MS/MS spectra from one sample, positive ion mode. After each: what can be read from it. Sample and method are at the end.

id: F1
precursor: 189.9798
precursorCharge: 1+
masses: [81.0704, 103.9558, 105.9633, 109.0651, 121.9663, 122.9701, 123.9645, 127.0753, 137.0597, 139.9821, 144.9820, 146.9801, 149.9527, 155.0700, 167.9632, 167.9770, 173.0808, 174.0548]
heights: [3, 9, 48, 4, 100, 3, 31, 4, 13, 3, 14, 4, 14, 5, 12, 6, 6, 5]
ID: Likely inorganic or metal-containing ion. Confidence 0.80. It comes off at 0.8 min.

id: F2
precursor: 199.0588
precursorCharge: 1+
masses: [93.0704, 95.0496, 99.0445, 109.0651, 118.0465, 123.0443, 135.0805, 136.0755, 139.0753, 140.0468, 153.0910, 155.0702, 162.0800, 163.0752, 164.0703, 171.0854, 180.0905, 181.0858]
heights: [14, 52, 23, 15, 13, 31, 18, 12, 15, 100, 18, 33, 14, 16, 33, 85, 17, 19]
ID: [M+H]+ of C9H10O5; a weak lead is Syringic acid, COc1cc(C(=O)O)cc(OC)c1O or something close to it. Likely class: Benzene and substituted derivatives. Confidence 0.52. It comes off at 1.0 min.
Candidates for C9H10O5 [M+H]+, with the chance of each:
- Syringic acid, COc1cc(C(=O)O)cc(OC)c1O (33%)
- 3-Hydroxy-4,5-dimethoxybenzoic acid, COc1cc(C(=O)O)cc(O)c1OC (16%)
- not listed (51%)
Peaks:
- 93.0704 = C7H9+
- 95.0496 = C6H7O+
- 99.0445 = C5H7O2+
- 109.0651 = C7H9O+ (loss of C2H2O4)
- 123.0443 = C7H7O2+ (loss of C2H4O3)
- 140.0468 = C7H8O3+•
- 155.0702 = C8H11O3+ (loss of CO2)

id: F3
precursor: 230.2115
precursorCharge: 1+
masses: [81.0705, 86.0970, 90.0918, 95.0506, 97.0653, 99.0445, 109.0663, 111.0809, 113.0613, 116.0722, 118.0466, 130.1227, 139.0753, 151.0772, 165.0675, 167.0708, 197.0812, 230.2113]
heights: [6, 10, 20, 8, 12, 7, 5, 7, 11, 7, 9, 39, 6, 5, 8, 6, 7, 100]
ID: Tentative composition C13H28NO2+. This scan alone may not settle the call. It comes off at 1.0 min.

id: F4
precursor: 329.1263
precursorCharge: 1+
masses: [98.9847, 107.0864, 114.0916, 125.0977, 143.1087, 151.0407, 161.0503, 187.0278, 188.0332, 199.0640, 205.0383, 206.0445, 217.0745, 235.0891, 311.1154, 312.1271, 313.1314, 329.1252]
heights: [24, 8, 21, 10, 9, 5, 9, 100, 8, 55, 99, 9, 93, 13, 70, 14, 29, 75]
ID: Neutral losses: H2O to 311.1154. Small ions: 114.0916 C6H12NO+. Formula: undetermined. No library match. It comes off at 1.0 min.

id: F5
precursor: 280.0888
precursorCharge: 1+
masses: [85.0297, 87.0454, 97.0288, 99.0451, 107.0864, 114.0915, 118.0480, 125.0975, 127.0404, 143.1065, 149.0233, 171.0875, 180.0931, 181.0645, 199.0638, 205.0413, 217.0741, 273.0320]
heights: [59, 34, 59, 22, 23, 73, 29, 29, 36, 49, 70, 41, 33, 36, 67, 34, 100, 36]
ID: Small ions: 114.0915 C6H12NO+, 97.0288 C5H5O2+. Formula: undetermined. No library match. It comes off at 1.0 min.

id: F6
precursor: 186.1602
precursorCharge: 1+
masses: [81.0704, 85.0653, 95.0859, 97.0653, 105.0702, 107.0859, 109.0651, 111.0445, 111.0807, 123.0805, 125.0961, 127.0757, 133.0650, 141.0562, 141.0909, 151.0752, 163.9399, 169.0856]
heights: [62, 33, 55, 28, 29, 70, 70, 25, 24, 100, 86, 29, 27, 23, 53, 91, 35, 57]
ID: Small ions: 111.0807 C7H11O+, 97.0653 C6H9O+, 95.0859 C7H11+, 85.0653 C5H9O+, 81.0704 C6H9+. Formula: undetermined. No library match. It comes off at 1.3 min.

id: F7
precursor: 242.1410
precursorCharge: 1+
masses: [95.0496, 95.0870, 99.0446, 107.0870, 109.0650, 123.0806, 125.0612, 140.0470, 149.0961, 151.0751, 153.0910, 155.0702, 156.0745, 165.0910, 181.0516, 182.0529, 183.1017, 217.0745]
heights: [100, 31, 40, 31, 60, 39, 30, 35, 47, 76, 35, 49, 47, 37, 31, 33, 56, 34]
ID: Small ions: 99.0446 C5H7O2+, 95.0496 C6H7O+. Formula: undetermined. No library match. It comes off at 1.4 min.

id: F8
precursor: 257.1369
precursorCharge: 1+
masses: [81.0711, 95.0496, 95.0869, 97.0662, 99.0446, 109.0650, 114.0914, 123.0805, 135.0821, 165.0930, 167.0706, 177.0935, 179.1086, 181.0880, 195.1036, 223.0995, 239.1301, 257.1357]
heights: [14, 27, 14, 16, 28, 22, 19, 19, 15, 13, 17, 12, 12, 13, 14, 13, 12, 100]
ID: Small ions: 114.0914 C6H12NO+, 109.0650 C7H9O+, 95.0496 C6H7O+. Formula: undetermined. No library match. It comes off at 1.4 min.

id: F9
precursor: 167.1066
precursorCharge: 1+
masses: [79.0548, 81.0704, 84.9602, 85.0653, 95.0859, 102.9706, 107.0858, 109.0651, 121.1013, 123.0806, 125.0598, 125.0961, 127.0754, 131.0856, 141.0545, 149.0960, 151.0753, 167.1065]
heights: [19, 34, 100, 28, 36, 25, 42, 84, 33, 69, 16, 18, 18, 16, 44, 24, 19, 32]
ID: C10H15O2+; most likely C10H14O2 as [M+H]+. No structure assigned. Confidence 0.90. It comes off at 1.5 min.
Peaks:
- 79.0548 = C6H7+ (loss of C4H8O2)
- 81.0704 = C6H9+ (loss of C4H6O2)
- 85.0653 = C5H9O+ (loss of C5H6O)
- 95.0859 = C7H11+ (loss of C3H4O2)
- 107.0858 = C8H11+ (loss of C2H4O2)
- 109.0651 = C7H9O+ (loss of C3H6O)
- 125.0598 = C7H9O2+ (loss of C3H6)
- 127.0754 = C7H11O2+ (loss of C3H4)
- 131.0856 = C10H11+ (loss of 2 H2O)
- 151.0753 = C9H11O2+ (loss of CH4)
- 167.1065 = precursor

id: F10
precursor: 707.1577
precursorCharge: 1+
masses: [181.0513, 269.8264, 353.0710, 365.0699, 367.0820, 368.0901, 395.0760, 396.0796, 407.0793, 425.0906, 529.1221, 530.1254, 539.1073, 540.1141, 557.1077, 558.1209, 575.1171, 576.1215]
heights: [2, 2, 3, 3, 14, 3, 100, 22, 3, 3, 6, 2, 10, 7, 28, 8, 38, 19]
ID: Tentative composition C35H31O16+. Confidence 0.51. It comes off at 1.6 min.
Peaks:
- 367.0820 = C20H15O7+
- 395.0760 = C21H15O8+
- 557.1077 = C30H21O11+
- 575.1171 = C30H23O12+

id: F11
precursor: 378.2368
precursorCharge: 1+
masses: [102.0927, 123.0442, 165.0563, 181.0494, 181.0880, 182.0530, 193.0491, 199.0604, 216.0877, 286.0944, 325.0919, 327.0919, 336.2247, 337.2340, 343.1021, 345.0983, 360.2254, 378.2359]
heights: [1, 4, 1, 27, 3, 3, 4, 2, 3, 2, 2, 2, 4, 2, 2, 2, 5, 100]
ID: Tentative composition C18H33N3NaO4+. This ion alone may not settle the call. Confidence 0.74. It comes off at 1.6 min.
Peaks:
- 123.0442 = C7H7O2+
- 181.0494 = C9H9O4+
- 193.0491 = C10H9O4+
- 360.2254 = C18H31N3NaO3+ (loss of H2O)
- 378.2359 = precursor

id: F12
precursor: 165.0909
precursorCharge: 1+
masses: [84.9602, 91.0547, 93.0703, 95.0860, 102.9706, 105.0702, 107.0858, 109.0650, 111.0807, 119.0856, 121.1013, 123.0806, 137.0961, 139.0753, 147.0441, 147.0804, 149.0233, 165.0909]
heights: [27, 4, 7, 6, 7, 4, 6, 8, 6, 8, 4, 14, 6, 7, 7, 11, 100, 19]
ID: Composition C10H13O2+; not identified further. Much of the strong signal is not assigned to this ion. It comes off at 1.7 min.

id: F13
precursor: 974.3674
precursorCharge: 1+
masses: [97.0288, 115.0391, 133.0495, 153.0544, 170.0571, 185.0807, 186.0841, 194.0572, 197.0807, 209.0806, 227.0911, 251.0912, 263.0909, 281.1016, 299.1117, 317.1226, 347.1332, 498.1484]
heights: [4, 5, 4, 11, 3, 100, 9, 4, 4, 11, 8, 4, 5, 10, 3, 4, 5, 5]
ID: Tentative composition C40H64NO26+. Confidence 0.67. It comes off at 1.8 min.
Peaks:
- 115.0391 = C5H7O3+
- 153.0544 = C8H9O3+
- 185.0807 = C9H13O4+
- 209.0806 = C11H13O4+
- 227.0911 = C11H15O5+
- 263.0909 = C14H15O5+
- 281.1016 = C14H17O6+
- 347.1332 = C15H23O9+
- 498.1484 = C36H20NO2+

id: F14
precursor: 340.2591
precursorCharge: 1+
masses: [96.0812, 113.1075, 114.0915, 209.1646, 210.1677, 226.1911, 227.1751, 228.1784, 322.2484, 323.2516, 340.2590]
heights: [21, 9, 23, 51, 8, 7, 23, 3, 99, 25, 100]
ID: Likely O=C1CCCCCNC(=O)CCCCCNC(=O)CCCCCN1 (C18H33N3O3, [M+H]+). Likely class: Lactams. Confidence 0.74. It comes off at 2.0 min.
Candidates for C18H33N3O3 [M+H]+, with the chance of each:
- O=C1CCCCCNC(=O)CCCCCNC(=O)CCCCCN1 (74%)
- not listed (26%)
Peaks:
- 96.0812 = C6H10N+
- 113.1075 = C6H13N2+
- 114.0915 = C6H12NO+
- 209.1646 = C12H21N2O+
- 226.1911 = C12H24N3O+
- 227.1751 = C12H23N2O2+
- 322.2484 = C18H32N3O2+ (loss of H2O)
- 340.2590 = precursor

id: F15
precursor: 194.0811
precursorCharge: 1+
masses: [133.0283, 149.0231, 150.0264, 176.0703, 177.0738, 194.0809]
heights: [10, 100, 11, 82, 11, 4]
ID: [M+H]+ of C10H11NO3; best candidate, uncertain: 2-(dimethylcarbamoyl)benzoic acid, CN(C)C(=O)c1ccccc1C(=O)O. Likely class: Benzene and substituted derivatives. Confidence 0.57. It comes off at 2.1 min.
Candidates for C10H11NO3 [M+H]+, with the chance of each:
- 2-(dimethylcarbamoyl)benzoic acid, CN(C)C(=O)c1ccccc1C(=O)O (57%)
- not listed (43%)
Peaks:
- 133.0283 = C8H5O2+ (loss of C2H7NO)
- 149.0231 = C8H5O3+ (loss of C2H7N)
- 176.0703 = C10H10NO2+ (loss of H2O)
- 194.0809 = precursor

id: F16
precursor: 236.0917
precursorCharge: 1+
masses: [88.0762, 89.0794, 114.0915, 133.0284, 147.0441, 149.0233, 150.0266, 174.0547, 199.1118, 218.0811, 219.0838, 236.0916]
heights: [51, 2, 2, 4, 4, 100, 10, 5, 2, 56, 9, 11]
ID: [M+H]+ of C12H13NO4; best candidate, uncertain: 2-(morpholine-4-carbonyl)benzoic acid, O=C(O)c1ccccc1C(=O)N1CCOCC1. Likely class: Oxazinanes. Confidence 0.67. It comes off at 2.1 min.
Candidates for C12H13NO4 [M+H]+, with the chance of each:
- 2-(morpholine-4-carbonyl)benzoic acid, O=C(O)c1ccccc1C(=O)N1CCOCC1 (67%)
- not listed (33%)
Peaks:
- 88.0762 = C4H10NO+
- 149.0233 = C8H5O3+ (loss of C4H9NO)
- 174.0547 = C10H8NO2+ (loss of C2H6O2)
- 218.0811 = C12H12NO3+ (loss of H2O)
- 236.0916 = precursor

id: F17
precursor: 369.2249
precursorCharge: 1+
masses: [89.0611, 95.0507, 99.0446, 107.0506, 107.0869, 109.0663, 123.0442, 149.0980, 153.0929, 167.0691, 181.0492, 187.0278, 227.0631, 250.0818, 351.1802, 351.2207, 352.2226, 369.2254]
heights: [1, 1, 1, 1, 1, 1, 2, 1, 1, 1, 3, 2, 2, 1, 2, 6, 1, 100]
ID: Tentative composition C18H34NaO6+. The call may need more than this one scan. It comes off at 2.2 min.

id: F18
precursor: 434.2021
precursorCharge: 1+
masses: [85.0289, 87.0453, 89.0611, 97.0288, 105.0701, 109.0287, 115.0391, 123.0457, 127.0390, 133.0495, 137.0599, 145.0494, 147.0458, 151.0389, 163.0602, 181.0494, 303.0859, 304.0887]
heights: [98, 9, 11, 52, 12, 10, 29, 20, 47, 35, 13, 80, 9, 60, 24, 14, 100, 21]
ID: [M+NH4]+ of C19H28O10; a weak lead is OCC1OC(OC2C(O)COC(OCCc3ccccc3)C2O)C(O)C(O)C1O or something close to it. Confidence 0.52. It comes off at 2.2 min.
Peaks:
- 85.0289 = C4H5O2+
- 97.0288 = C5H5O2+
- 105.0701 = C8H9+
- 109.0287 = C6H5O2+
- 115.0391 = C5H7O3+
- 127.0390 = C6H7O3+
- 133.0495 = C5H9O4+
- 137.0599 = C8H9O2+
- 145.0494 = C6H9O4+
- 151.0389 = C8H7O3+
- 163.0602 = C6H11O5+
- 181.0494 = C9H9O4+
- 303.0859 = C16H15O6+

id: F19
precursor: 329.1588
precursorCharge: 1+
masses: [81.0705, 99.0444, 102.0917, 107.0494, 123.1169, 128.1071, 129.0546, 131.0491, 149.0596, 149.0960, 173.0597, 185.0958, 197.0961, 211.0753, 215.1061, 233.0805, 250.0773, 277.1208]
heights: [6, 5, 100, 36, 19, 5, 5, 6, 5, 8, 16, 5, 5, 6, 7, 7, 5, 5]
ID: Tentative composition C16H25O7+. This ion alone may not settle the call. Much of the strong signal is not assigned to this ion. It comes off at 2.2 min.

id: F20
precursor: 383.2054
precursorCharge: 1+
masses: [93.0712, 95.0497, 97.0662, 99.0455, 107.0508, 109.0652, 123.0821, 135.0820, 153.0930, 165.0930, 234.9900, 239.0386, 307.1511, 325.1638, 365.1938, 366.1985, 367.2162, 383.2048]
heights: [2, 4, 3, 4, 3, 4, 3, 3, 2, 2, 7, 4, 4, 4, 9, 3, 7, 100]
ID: Tentative composition C20H31O7+. This scan alone may not settle the call. It comes off at 2.2 min.

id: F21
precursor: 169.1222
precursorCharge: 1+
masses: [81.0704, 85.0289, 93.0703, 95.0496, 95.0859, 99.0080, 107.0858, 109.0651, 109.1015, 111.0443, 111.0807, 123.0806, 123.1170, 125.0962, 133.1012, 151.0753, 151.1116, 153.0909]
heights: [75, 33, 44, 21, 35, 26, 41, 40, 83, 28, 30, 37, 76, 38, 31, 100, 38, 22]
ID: Composition C10H17O2+; not identified further. Confidence 1.00. It comes off at 2.3 min.
Peaks:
- 81.0704 = C6H9+ (loss of C4H8O2)
- 85.0289 = C4H5O2+ (loss of C6H12)
- 93.0703 = C7H9+ (loss of C3H8O2)
- 95.0496 = C6H7O+ (loss of C4H10O)
- 95.0859 = C7H11+ (loss of C3H6O2)
- 107.0858 = C8H11+ (loss of C2H6O2)
- 109.0651 = C7H9O+ (loss of C3H8O)
- 109.1015 = C8H13+ (loss of C2H4O2)
- 111.0443 = C6H7O2+ (loss of C4H10)
- 111.0807 = C7H11O+ (loss of C3H6O)
- 123.1170 = C9H15+ (loss of CH2O2)
- 151.1116 = C10H15O+ (loss of H2O)

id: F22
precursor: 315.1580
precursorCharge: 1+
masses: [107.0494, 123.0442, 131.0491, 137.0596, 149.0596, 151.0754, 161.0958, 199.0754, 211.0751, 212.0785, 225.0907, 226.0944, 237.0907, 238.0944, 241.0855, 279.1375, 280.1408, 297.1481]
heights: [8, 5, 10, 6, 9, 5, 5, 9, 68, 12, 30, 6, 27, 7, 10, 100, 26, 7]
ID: [M+H]+ of C19H22O4; a weak lead is Oc1ccc2cc1Oc1ccc(cc1)CCC(O)CC(O)CC2 or something close to it. Confidence 0.51. It comes off at 2.4 min.
Candidates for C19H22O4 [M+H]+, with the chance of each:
- Oc1ccc2cc1Oc1ccc(cc1)CCC(O)CC(O)CC2 (30%)
- Oc1ccc2cc1Oc1ccc(cc1)CCCCC(O)C(O)C2 (in silico) (4%)
- Oc1ccc2cc1Oc1ccc(cc1)C(O)CCCC(O)CC2 (4%)
- Oc1ccc2cc1Oc1ccc(cc1)C(O)CC(O)CCCC2 (3%)
- not listed (59%)
Peaks:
- 107.0494 = C7H7O+
- 123.0442 = C7H7O2+
- 131.0491 = C9H7O+
- 137.0596 = C8H9O2+
- 149.0596 = C9H9O2+
- 151.0754 = C9H11O2+
- 161.0958 = C11H13O+
- 199.0754 = C13H11O2+
- 211.0751 = C14H11O2+
- 225.0907 = C15H13O2+ (loss of C4H10O2)
- 237.0907 = C16H13O2+ (loss of C3H10O2)
- 241.0855 = C15H13O3+ (loss of C4H10O)
- 279.1375 = C19H19O2+ (loss of 2 H2O)
- 297.1481 = C19H21O3+ (loss of H2O)

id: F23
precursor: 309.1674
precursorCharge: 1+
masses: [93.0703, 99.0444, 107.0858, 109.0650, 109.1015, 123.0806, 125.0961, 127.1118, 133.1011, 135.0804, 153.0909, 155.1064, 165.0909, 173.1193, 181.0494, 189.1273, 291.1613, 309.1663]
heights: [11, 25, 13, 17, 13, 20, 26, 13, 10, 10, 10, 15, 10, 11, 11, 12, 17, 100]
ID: Tentative composition C15H26NaO5+. May be an in-source fragment. Confidence 0.51. It comes off at 2.5 min.
Peaks:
- 93.0703 = C7H9+
- 99.0444 = C5H7O2+
- 107.0858 = C8H11+
- 109.0650 = C7H9O+
- 109.1015 = C8H13+
- 127.1118 = C8H15O+
- 155.1064 = C9H15O2+
- 165.0909 = C10H13O2+
- 189.1273 = C13H17O+
- 309.1663 = precursor

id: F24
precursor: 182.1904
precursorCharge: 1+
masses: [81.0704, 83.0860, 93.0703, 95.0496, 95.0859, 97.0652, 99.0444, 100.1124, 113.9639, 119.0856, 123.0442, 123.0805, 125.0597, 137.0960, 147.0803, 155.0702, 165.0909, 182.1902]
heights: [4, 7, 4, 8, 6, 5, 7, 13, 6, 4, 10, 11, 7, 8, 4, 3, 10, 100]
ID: Composition C12H24N+; not identified further. It comes off at 2.5 min.

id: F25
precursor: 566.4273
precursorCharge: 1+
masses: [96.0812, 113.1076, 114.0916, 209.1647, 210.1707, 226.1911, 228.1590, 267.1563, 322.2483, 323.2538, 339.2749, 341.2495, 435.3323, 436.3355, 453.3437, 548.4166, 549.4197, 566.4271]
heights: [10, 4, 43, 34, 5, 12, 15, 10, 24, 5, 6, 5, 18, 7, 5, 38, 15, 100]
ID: [M+H]+ of C30H55N5O5; best candidate, uncertain: O=C1CCCCCNC(=O)CCCCCNC(=O)CCCCCNC(=O)CCCCCNC(=O)CCCCCN1. Confidence 0.56. It comes off at 2.6 min.
Candidates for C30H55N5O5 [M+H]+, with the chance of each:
- O=C1CCCCCNC(=O)CCCCCNC(=O)CCCCCNC(=O)CCCCCNC(=O)CCCCCN1 (56%)
- not listed (44%)
Peaks:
- 96.0812 = C6H10N+
- 113.1076 = C6H13N2+
- 114.0916 = C6H12NO+
- 209.1647 = C12H21N2O+
- 226.1911 = C12H24N3O+
- 228.1590 = C12H22NO3+
- 322.2483 = C18H32N3O2+
- 339.2749 = C18H35N4O2+
- 435.3323 = C24H43N4O3+
- 453.3437 = C24H45N4O4+
- 548.4166 = C30H54N5O4+ (loss of H2O)
- 566.4271 = precursor

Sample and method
Organism listed for the study: Bike
MS platform: Q Exactive
Preparation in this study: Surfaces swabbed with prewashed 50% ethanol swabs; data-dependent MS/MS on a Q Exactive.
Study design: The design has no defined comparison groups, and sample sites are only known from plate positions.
Extract: 50% ethanol swab
Setting: bike and helmet surfaces
Material: swab of bike, helmet or lock surface
Title: Wide MS Course Human Habitat Group 1
